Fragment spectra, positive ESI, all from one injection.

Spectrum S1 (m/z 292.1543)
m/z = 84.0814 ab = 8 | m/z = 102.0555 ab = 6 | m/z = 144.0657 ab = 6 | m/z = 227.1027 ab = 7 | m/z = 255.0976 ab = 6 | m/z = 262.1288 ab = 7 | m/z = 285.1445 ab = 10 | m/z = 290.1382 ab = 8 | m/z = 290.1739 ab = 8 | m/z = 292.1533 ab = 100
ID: Best ion formula, uncertain: C16H22NO4+. A better scan would help confirm this. tR 123 s.

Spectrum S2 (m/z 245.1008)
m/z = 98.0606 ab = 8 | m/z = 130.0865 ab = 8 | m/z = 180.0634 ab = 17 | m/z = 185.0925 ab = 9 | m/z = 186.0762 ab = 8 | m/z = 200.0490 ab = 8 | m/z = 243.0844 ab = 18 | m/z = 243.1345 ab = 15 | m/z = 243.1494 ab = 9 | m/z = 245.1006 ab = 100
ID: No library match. No confident formula. Low-mass fragments fit 98.0606 C5H8NO+. tR 110 s.

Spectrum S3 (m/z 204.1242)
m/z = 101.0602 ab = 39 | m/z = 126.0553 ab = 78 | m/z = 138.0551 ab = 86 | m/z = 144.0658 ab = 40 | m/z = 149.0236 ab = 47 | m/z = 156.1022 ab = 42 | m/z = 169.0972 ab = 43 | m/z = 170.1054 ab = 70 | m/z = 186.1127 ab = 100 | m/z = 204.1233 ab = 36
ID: Best ion formula, uncertain: C9H18NO4+. (p = 0.82). tR 115 s.
Peaks:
101.0602 C5H9O2+ (C4H9NO2 lost)
126.0553 C6H8NO2+ (C3H10O2 lost)
138.0551 C7H8NO2+ (C2H10O2 lost)
144.0658 C6H10NO3+ (C3H8O lost)
156.1022 C8H14NO2+ (CH4O2 lost)
186.1127 C9H16NO3+ (H2O lost)
204.1233 precursor

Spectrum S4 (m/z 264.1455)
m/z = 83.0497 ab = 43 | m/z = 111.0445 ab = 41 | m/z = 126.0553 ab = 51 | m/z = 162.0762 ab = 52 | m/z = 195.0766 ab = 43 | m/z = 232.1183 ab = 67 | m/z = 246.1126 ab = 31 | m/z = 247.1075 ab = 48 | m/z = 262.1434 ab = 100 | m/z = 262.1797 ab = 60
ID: Best ion formula, uncertain: C11H22NO6+. This spectrum alone may not be enough to confirm it. (p = 0.64). tR 123 s.
Peaks:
83.0497 C5H7O+ (C6H15NO5 lost)
111.0445 C6H7O2+ (C5H15NO4 lost)
126.0553 C6H8NO2+ (C5H14O4 lost)
162.0762 C6H12NO4+ (C5H10O2 lost)
232.1183 C10H18NO5+ (CH4O lost)

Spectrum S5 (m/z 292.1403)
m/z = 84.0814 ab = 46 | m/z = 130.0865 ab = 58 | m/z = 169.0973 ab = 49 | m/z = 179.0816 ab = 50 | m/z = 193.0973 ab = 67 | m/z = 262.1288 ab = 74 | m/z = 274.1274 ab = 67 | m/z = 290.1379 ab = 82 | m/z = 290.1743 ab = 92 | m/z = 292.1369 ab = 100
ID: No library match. No confident formula. Precursor loses CH2O to 262.1288, C6H10O5 to 130.0865. Low-mass fragments fit 84.0814 C5H10N+. Commonly read as 84.0814 (lysine or pipecolate immonium), though other structures fit. tR 118 s.

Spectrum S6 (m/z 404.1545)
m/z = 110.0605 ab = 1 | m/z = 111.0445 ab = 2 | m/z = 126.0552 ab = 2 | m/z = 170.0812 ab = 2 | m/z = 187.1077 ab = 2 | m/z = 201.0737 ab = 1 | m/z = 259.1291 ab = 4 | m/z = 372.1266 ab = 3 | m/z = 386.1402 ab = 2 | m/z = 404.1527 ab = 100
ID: Likely formula C15H27NO10 ([M+Na]+, ion C15H27NNaO10+). (p = 0.96). tR 108 s.
Peaks:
110.0605 C6H8NO+
111.0445 C6H7O2+
126.0552 C6H8NO2+
170.0812 C8H12NO3+
201.0737 C7H14NaO5+
372.1266 C14H23NNaO9+ (CH4O lost)
404.1527 precursor

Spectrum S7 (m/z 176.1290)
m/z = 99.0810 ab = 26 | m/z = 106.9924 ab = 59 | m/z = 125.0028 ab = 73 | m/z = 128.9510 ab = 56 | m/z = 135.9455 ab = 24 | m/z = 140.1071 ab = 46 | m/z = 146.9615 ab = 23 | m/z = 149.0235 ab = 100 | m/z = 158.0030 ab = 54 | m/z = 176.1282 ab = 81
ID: Likely formula C8H17NO3 ([M+H]+, ion C8H18NO3+). Some main peaks are unassigned, so the spectrum may be mixed. tR 128 s.

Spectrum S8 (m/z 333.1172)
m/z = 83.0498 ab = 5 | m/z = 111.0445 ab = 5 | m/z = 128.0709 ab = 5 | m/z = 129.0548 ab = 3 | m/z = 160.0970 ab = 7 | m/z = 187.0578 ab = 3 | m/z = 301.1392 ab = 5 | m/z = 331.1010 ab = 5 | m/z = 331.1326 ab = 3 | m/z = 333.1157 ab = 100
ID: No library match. No confident formula. Precursor loses C6H10O4 to 187.0578. Low-mass fragments fit 111.0445 C6H7O2+, 83.0498 C5H7O+. tR 120 s.

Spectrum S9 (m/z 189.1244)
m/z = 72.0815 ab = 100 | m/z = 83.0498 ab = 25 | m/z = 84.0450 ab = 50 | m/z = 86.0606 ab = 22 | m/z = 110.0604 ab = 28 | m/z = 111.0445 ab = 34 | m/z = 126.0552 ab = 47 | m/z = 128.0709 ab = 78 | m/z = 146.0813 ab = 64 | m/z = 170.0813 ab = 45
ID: Likely formula C8H16N2O3 ([M+H]+, ion C8H17N2O3+). (p = 0.78). tR 110 s.
Peaks:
72.0815 C4H10N+ (C4H7NO3 lost)
83.0498 C5H7O+ (C3H10N2O2 lost)
84.0450 C4H6NO+ (C4H11NO2 lost)
86.0606 C4H8NO+ (C4H9NO2 lost)
110.0604 C6H8NO+ (C2H9NO2 lost)
111.0445 C6H7O2+ (C2H10N2O lost)
126.0552 C6H8NO2+ (C2H9NO lost)
128.0709 C6H10NO2+ (C2H7NO lost)
146.0813 C6H12NO3+ (C2H5N lost)

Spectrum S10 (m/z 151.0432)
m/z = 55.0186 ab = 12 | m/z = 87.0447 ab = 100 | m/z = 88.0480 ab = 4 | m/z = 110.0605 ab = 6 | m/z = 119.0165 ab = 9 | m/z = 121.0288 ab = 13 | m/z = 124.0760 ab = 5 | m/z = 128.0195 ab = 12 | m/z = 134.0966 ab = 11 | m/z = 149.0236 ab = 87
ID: Likely formula C5H10O3S ([M+H]+, ion C5H11O3S+). tR 109 s.

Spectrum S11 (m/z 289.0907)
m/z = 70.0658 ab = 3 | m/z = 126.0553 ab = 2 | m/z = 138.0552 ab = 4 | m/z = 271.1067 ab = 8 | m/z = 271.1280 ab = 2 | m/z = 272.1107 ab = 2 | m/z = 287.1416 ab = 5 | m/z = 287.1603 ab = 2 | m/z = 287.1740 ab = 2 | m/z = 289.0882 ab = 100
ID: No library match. No confident formula. Low-mass fragments fit 70.0658 C4H8N+. Commonly read as 70.0658 (proline immonium), though other structures fit. tR 129 s.

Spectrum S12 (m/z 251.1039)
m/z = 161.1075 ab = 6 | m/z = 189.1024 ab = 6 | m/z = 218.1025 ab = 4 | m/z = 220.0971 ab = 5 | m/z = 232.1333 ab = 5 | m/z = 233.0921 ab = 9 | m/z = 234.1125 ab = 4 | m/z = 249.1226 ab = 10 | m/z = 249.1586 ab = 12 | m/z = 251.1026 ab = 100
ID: Best ion formula, uncertain: C12H15N2O4+. This spectrum alone may not be enough to confirm it. tR 127 s.

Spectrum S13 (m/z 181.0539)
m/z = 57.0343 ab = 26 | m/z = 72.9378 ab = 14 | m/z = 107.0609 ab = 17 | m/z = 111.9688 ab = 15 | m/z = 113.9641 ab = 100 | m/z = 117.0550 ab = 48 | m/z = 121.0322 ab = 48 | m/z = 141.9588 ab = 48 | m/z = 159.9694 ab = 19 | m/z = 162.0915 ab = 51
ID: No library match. No confident formula. Precursor loses C2H4O2 to 121.0322. Low-mass fragments fit 117.0550 C5H9O3+, 107.0609 C6H7N2+, 57.0343 C3H5O+. tR 130 s.

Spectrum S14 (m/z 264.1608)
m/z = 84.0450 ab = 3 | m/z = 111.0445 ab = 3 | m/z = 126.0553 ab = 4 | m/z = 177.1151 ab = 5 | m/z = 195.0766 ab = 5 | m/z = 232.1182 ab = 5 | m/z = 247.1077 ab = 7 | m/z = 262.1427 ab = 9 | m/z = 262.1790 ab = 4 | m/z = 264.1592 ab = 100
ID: Best ion formula, uncertain: C15H22NO3+. tR 116 s.

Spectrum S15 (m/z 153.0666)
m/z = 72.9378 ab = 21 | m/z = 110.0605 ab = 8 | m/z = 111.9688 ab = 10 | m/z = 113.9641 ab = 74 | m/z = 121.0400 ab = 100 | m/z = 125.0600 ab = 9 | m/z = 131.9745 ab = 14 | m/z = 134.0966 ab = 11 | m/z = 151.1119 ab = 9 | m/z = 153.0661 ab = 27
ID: Likely formula C7H8N2O2 ([M+H]+, ion C7H9N2O2+). tR 131 s.

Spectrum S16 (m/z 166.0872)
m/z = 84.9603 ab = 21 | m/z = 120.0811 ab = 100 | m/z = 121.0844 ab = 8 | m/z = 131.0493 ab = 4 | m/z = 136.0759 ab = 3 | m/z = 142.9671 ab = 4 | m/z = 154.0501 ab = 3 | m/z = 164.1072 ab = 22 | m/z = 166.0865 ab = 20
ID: [M+H]+ of C9H11NO2, probably Phenylalanine, NC(Cc1ccccc1)C(=O)O. (p = 0.80). tR 130 s.
Peaks:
120.0811 C8H10N+ phenylalanine immonium
166.0865 precursor
Candidates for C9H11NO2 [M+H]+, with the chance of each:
Phenylalanine, NC(Cc1ccccc1)C(=O)O 80%
something else 20%

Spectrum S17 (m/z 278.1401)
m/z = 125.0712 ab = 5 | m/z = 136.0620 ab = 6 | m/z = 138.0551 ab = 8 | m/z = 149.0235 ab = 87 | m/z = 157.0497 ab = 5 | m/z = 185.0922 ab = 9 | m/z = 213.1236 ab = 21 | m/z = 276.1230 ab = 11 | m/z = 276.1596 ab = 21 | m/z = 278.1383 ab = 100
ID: Best ion formula, uncertain: C15H20NO4+. This spectrum alone may not be enough to confirm it. (p = 0.56). tR 120 s.
Peaks:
138.0551 C7H8NO2+ (C8H12O2 lost)
149.0235 C8H5O3+ (C7H15NO lost)
157.0497 C7H9O4+ (C8H11N lost)
278.1383 precursor

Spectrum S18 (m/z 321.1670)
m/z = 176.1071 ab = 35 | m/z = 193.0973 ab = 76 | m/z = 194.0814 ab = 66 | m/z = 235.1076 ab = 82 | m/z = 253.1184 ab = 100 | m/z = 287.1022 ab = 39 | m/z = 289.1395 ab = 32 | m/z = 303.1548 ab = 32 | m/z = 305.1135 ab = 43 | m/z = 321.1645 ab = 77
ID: Likely formula C13H24N2O7 ([M+H]+, ion C13H25N2O7+). (p = 0.86). tR 118 s.
Peaks:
176.1071 C11H14NO+ (C2H11NO6 lost)
193.0973 C10H13N2O2+ (C3H12O5 lost)
194.0814 C10H12NO3+ (C3H13NO4 lost)
235.1076 C12H15N2O3+ (CH10O4 lost)
253.1184 C12H17N2O4+ (CH8O3 lost)
289.1395 C12H21N2O6+ (CH4O lost)
303.1548 C13H23N2O6+ (H2O lost)
321.1645 precursor

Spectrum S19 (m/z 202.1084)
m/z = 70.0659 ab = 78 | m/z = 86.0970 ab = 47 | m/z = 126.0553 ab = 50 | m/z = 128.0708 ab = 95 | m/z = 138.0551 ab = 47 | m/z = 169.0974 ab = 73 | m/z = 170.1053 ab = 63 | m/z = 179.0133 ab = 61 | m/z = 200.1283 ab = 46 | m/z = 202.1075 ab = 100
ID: Likely formula C9H15NO4 ([M+H]+, ion C9H16NO4+). (p = 0.85). tR 108 s.
Peaks:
70.0659 C4H8N+ (C5H8O4 lost)
86.0970 C5H12N+ (C4H4O4 lost)
126.0553 C6H8NO2+ (C3H8O2 lost)
128.0708 C6H10NO2+ (C3H6O2 lost)
138.0551 C7H8NO2+ (C2H8O2 lost)
202.1075 precursor

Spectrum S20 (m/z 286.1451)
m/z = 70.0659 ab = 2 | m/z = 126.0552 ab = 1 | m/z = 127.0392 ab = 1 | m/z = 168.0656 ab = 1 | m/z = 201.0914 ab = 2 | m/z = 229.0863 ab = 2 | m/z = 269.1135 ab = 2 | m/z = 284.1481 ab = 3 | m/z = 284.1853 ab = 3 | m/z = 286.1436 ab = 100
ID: Likely formula C17H19NO3 ([M+H]+, ion C17H20NO3+). (p = 0.77). tR 109 s.
Peaks:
70.0659 C4H8N+
126.0552 C6H8NO2+ (C11H12O lost)
127.0392 C6H7O3+ (C11H13N lost)
168.0656 C8H10NO3+ (C9H10 lost)
201.0914 C13H13O2+ (C4H7NO lost)
229.0863 C14H13O3+ (C3H7N lost)
286.1436 precursor

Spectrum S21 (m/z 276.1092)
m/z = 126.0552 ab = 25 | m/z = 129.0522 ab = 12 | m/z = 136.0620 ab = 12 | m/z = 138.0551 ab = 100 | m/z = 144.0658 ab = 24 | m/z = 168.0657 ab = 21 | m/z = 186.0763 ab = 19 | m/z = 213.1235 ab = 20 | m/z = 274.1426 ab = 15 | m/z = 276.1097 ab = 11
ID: The ion is C11H18NO7+. (p = 1.00). tR 124 s.
Peaks:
126.0552 C6H8NO2+ (C5H10O5 lost)
138.0551 C7H8NO2+ (C4H10O5 lost)
144.0658 C6H10NO3+ (C5H8O4 lost)
168.0657 C8H10NO3+ (C3H8O4 lost)
186.0763 C8H12NO4+ (C3H6O3 lost)
276.1097 precursor
Candidates, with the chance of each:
N-Acetylmuramic Acid, CC(=O)NC1C(O)OC(CO)C(O)C1OC(C)C(=O)O as [M+H-H2O]+ 30%
(5-acetamido-3,4,6-trihydroxyoxan-2-yl)methyl prop-2-enoate, C=CC(=O)OCC1OC(O)C(NC(C)=O)C(O)C1O as [M+H]+ 9%
2-Acetamido-4-O-(1-carboxyethyl)-2-deoxyglucose, CC(=O)NC1C(O)OC(CO)C(OC(C)C(=O)O)C1O as [M+H-H2O]+ 5%
something else 56%

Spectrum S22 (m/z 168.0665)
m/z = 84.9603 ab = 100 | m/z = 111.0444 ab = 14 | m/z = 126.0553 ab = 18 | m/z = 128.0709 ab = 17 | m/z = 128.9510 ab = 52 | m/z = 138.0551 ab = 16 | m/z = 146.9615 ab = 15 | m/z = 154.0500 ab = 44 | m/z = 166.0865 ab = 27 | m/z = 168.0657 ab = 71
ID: Likely formula C8H9NO3 ([M+H]+, ion C8H10NO3+). tR 109 s.

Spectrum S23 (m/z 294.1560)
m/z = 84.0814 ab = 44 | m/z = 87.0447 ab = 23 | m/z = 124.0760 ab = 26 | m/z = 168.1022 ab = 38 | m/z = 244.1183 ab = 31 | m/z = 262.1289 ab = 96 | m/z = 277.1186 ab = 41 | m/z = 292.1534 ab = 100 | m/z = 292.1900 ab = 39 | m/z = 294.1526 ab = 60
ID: Likely formula C12H23NO7 ([M+H]+, ion C12H24NO7+). (p = 0.83). tR 117 s.
Peaks:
84.0814 C5H10N+
87.0447 C4H7O2+
124.0760 C7H10NO+ (C5H14O6 lost)
168.1022 C9H14NO2+ (C3H10O5 lost)
244.1183 C11H18NO5+ (CH6O2 lost)
262.1289 C11H20NO6+ (CH4O lost)
294.1526 precursor

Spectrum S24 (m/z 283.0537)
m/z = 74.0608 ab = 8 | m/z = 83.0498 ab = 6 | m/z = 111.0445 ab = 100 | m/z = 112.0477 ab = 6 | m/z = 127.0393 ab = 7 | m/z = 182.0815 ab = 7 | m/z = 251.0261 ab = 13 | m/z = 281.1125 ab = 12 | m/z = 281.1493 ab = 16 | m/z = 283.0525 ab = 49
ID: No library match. No confident formula. Precursor loses CH4O to 251.0261. Low-mass fragments fit 83.0498 C5H7O+, 74.0608 C3H8NO+. tR 114 s.

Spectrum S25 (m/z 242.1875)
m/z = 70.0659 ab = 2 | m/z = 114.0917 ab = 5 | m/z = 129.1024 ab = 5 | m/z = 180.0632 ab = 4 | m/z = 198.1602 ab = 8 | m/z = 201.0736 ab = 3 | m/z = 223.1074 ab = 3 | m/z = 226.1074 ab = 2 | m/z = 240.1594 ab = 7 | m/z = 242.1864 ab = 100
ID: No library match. No confident formula. Low-mass fragments fit 70.0659 C4H8N+. Commonly read as 70.0659 (proline immonium), though other structures fit. tR 106 s.

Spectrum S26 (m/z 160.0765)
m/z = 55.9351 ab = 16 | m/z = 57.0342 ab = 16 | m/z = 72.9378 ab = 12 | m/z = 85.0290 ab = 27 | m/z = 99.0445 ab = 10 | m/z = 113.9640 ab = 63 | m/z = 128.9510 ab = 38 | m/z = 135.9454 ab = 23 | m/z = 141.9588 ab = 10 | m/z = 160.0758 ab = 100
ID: Best ion formula, uncertain: C10H10NO+. This spectrum alone may not be enough to confirm it. Some main peaks are unassigned, so the spectrum may be mixed. tR 119 s.

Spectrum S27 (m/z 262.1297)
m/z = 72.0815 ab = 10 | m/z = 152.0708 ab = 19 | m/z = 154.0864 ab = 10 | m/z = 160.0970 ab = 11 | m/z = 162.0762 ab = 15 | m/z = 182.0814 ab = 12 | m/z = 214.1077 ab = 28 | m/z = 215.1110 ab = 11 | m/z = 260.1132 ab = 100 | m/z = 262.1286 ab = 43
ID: Likely formula C11H19NO6 ([M+H]+, ion C11H20NO6+). tR 112 s.

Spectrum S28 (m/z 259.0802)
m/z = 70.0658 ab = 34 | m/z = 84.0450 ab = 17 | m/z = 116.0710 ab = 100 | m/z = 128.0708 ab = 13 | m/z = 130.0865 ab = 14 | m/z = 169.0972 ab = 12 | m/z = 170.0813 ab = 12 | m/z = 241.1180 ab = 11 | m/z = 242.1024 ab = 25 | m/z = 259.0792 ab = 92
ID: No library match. No confident formula. Low-mass fragments fit 116.0710 C5H10NO2+, 84.0450 C4H6NO+, 70.0658 C4H8N+. Commonly read as 84.0450 (glutamate or glutamine fragment), 70.0658 (proline immonium), though other structures fit. tR 122 s.

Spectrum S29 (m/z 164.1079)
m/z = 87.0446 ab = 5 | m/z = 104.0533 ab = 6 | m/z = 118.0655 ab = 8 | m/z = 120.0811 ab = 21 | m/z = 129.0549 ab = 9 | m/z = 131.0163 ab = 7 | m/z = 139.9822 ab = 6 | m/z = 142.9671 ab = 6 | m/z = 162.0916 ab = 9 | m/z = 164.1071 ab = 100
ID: Likely formula C10H13NO ([M+H]+, ion C10H14NO+). tR 129 s.

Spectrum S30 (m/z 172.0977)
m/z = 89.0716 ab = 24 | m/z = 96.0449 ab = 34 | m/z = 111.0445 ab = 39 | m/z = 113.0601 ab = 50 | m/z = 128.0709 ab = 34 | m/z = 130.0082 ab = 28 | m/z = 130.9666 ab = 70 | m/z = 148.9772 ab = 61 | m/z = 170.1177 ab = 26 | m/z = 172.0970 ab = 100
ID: Best ion formula, uncertain: C8H14NO3+. (p = 0.82). tR 124 s.
Peaks:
96.0449 C5H6NO+ (C3H8O2 lost)
111.0445 C6H7O2+ (C2H7NO lost)
113.0601 C6H9O2+ (C2H5NO lost)
128.0709 C6H10NO2+ (C2H4O lost)
172.0970 precursor

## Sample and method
Listed for the study as a whole: Synechococcus, environmental samples
Acquired on: Q Exactive HF-X
Preparation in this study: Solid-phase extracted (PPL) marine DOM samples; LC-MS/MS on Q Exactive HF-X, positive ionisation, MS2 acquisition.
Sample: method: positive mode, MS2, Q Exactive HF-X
Data set: DOM Interlab-LCMS 2021 - lab 18
Keywords: DOM, Interlab LCMS
